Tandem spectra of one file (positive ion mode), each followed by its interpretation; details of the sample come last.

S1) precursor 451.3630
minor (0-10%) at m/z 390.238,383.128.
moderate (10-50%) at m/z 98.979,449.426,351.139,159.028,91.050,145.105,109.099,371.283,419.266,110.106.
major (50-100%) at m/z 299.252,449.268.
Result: The ion is C24H51O7+. Another ion of the same compound would help confirm this. Some main peaks are unassigned, so the spectrum may be mixed. tR 1637 s.

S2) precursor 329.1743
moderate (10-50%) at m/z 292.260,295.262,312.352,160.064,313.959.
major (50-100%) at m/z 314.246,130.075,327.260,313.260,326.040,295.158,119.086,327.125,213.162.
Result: The ion is C18H26NaO4+. Another ion of the same compound would help confirm this. tR 1655 s.

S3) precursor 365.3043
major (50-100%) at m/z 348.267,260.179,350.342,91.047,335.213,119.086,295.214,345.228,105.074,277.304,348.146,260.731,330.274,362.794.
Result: Ion formula probably C23H41O3+. A better scan would help confirm this. tR 1665 s.

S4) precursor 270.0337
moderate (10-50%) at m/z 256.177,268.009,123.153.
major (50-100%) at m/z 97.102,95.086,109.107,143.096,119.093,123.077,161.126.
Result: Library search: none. No confident formula. tR 1686 s.

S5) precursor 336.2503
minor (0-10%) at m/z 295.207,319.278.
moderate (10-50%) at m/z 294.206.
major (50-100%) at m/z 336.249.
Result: Likely propan-2-yl 2-[dodecanoyl(methyl)amino]acetate, CCCCCCCCCCCC(=O)N(C)CC(=O)OC(C)C or a close isomer (C18H35NO3, [M+Na]+). (p = 0.70). tR 1692 s.
Possible structures for C18H35NO3 [M+Na]+ (probability): propan-2-yl 2-[dodecanoyl(methyl)amino]acetate, CCCCCCCCCCCC(=O)N(C)CC(=O)OC(C)C, p=70%; other, p=30%
Peaks: 294.206 C15H29NNaO3+ (loss of C3H6); 336.249 C18H35NNaO3+ (precursor)

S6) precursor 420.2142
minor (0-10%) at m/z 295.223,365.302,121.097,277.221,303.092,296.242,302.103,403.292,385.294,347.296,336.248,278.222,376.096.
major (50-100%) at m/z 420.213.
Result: The ion is C24H31NNaO4+. Another ion of the same compound would help confirm this. tR 1695 s.

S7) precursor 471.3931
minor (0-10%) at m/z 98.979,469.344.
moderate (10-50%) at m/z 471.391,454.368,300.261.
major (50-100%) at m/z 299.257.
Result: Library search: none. Formula candidates: C30H51N2O2+ (54% of fragment height); C25H51N4O4+ (49% of fragment height). If right, neutral C30H50N2O2, [M+H]+. tR 1701 s.

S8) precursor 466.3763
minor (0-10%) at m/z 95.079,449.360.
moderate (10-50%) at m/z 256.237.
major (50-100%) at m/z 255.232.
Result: [M+NH4]+ of C24H48O7; a weak lead is CCCCCCCCCCCCCC(=O)OCCOCCOCCOCCOCCO or something close to it. Likely class: Fatty Acyls. (p = 0.64). tR 1721 s.
Possible structures for C24H48O7 [M+NH4]+ (probability): CCCCCCCCCCCCCC(=O)OCCOCCOCCOCCOCCO, p=64%; other, p=36%
Peaks: 255.232 C16H31O2+

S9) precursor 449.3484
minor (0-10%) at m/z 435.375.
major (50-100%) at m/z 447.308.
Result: The ion is C24H49O7+. Another ion of the same compound would help confirm this. Some main peaks are unassigned, so the spectrum may be mixed. tR 1722 s.

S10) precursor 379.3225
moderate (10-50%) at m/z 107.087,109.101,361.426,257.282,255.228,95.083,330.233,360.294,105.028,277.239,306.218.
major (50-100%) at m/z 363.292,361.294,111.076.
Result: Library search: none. No confident formula. Fragments with one fitting formula: 109.101 C8H13+, 107.087 C8H11+. tR 1723 s.

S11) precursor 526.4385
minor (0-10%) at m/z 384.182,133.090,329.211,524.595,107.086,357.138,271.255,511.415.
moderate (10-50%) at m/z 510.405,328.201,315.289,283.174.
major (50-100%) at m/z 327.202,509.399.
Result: Likely formula C27H56O8 ([M+NH4]+, ion C27H60NO8+). A better scan would help confirm this. (p = 0.71). tR 1736 s.
Possible structures for C27H56O8 [M+NH4]+ (probability): CCCCCCCCCCCCCOCCOCCOCCOCCOCCOCCOCCO, p=14%; CC(C)CCCCCCCCCCOCCOCCOCCOCCOCCOCCOCCO, p=5%; other, p=81%
Peaks: 107.086 C8H11+; 283.174 C12H27O7+; 327.202 C14H31O8+; 509.399 C27H57O8+ (loss of NH3)

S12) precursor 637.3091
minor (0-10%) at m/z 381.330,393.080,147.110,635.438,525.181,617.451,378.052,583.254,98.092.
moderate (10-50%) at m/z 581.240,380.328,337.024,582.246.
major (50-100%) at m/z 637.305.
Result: Ion formula probably C33H51O8P2+. Another ion of the same compound would help confirm this. (p = 0.68). tR 1749 s.
Peaks: 393.080 C15H23O8P2+; 525.181 C25H35O8P2+; 581.240 C29H43O8P2+ (loss of C4H8); 583.254 C29H45O8P2+ (loss of C4H6); 637.305 C33H51O8P2+ (precursor)

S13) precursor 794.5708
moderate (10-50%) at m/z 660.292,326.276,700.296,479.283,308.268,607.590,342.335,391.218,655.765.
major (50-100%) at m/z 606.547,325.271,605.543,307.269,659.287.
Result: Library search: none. No confident formula. tR 1752 s.

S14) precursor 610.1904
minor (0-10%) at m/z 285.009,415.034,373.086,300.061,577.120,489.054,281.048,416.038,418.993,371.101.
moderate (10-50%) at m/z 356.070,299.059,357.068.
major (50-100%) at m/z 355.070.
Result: Likely siloxane background ion. (p = 0.95). tR 1754 s.

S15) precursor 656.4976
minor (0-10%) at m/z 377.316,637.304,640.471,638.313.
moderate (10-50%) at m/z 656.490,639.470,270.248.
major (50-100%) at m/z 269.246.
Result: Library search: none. Formula candidates: C37H71NO6P+ (78% of fragment height). Neutral losses: NH3 to 639.470. tR 1760 s.

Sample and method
Species: Bacteria (unidentified marine isolate)
MS platform: micrOTOF-Q II
Sample metadata: method: C18 reverse phase, ESI positive, micrOTOF-Q II; extract: ethyl acetate; material: bacterial culture extract; insecticidal activity class: B; medium: A1 liquid medium
Project: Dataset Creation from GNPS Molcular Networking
